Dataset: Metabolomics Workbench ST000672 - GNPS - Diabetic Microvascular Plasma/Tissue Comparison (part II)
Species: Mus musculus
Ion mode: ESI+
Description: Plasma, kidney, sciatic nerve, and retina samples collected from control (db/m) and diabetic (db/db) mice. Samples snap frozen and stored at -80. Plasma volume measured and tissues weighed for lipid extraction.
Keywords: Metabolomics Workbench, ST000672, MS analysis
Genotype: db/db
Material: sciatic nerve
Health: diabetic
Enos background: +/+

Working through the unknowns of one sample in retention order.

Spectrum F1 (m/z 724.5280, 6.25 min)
strong (>30%): 724.5245 [C41H75NO7P+ (precursor)]
medium (5-30%): 337.2741 [C21H37O3+] 339.2876 386.2415 388.2605 [C20H39NO4P+] 583.5047
weak (<5%): 335.2591 [C21H35O3+] 360.2598 462.2981 [C23H45NO6P+] 544.5057
Annotation: Tentatively the lipid PE O-36:5 (C41H74NO7P, [M+H]+). Estimated probability 0.63.

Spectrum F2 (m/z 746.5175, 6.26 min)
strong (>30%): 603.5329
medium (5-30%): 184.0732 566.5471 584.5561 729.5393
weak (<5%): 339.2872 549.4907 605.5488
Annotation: Tentative formulas, best first: C41H73NNaO9+ (88% of fragment height). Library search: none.

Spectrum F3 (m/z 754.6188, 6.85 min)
strong (>30%): 262.2531 [C18H32N+] 574.5549 [C38H72NO2+] 736.6061 [C44H82NO7+ (H2O lost)] 754.6160 [C44H84NO8+ (precursor)]
medium (5-30%): 556.5443 592.5650 [C38H74NO3+]
weak (<5%): 250.2522 280.2638 558.5607 613.5424
Annotation: Tentatively the lipid HexCer 38:2;O2 (C44H83NO8, [M+H]+). Estimated probability 0.65.

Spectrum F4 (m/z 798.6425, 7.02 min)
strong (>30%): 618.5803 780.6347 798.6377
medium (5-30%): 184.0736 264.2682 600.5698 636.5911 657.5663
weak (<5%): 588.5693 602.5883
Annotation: Neutral losses: H2O to 780.6347, C6H10O5 to 636.5911, C6H12O6 to 618.5803. Formula: undetermined. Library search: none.

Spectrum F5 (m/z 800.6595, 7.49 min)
strong (>30%): 620.5953 [C40H78NO3+] 638.6062 [C40H80NO4+] 782.6483 [C46H88NO8+ (H2O lost)] 800.6606 [C46H90NO9+ (precursor)]
medium (5-30%): 184.0732 [C9H12O4+•] 264.2691 [C18H34N+] 602.5855 [C40H76NO2+]
weak (<5%): 282.2795 356.3518 590.5865
Annotation: Ion formula probably C46H90NO9+. Estimated probability 0.88.

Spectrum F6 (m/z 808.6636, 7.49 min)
strong (>30%): 628.6005 790.6523 808.6632 [C48H90NO8+ (precursor)]
medium (5-30%): 262.2529 [C18H32N+] 264.2685 [C18H34N+] 610.5908 646.6131 [C42H80NO3+]
weak (<5%): 282.2784 598.5901 612.6058
Annotation: The ion is C48H90NO8+. Class: Sphingolipids. Estimated probability 1.00.

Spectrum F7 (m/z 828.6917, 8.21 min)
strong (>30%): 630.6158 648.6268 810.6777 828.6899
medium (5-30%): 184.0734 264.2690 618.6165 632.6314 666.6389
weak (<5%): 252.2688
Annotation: The ion is C48H94NO9+.

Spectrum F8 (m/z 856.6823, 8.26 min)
strong (>30%): 856.6795 [C49H95NO8P+ (precursor)]
medium (5-30%): 184.0739 [C5H15NO4P+] 676.6532 694.6691 [C44H88NO4+] 838.7031
weak (<5%): 658.6446 659.6004 [C43H79O4+] 796.5492 821.7045 839.7165
Annotation: Ion formula probably C49H95NO8P+. This scan alone may not settle the call. Estimated probability 0.64.

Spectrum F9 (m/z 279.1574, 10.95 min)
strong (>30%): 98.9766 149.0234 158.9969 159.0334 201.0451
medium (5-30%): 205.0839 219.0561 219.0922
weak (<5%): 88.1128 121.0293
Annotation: Reads as calcium adduct ion (CaC10H27N2O4+). Estimated probability 0.73.

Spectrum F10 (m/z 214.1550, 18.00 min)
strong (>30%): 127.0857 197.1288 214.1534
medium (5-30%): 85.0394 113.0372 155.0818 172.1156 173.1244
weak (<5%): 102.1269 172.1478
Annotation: Neutral losses: NH3 to 197.1288, C3H9N to 155.0818. Small ions: 85.0394 C3H5N2O+. Formula: undetermined. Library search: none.

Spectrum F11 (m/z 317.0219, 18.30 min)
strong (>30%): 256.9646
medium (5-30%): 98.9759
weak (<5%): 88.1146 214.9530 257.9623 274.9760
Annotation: Likely inorganic or metal-containing ion. Estimated probability 0.80.

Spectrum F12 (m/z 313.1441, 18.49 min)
strong (>30%): 91.0557 149.0236 [C8H5O3+] 313.1458 [C19H21O4+ (precursor)]
medium (5-30%): 205.0868 [C12H13O3+] 296.1979
weak (<5%): 65.0406 88.1142 239.0710 [C15H11O3+ (C4H10O lost)]
Annotation: [M+H]+ of C19H20O4; probably Benzyl butyl phthalate, CCCCOC(=O)c1ccccc1C(=O)OCc1ccccc1 or a near isomer. Class: Benzene and substituted derivatives. Estimated probability 0.81.
Structure candidates for C19H20O4 [M+H]+, most likely first: Benzyl butyl phthalate, CCCCOC(=O)c1ccccc1C(=O)OCc1ccccc1, p=45%; other, p=55%
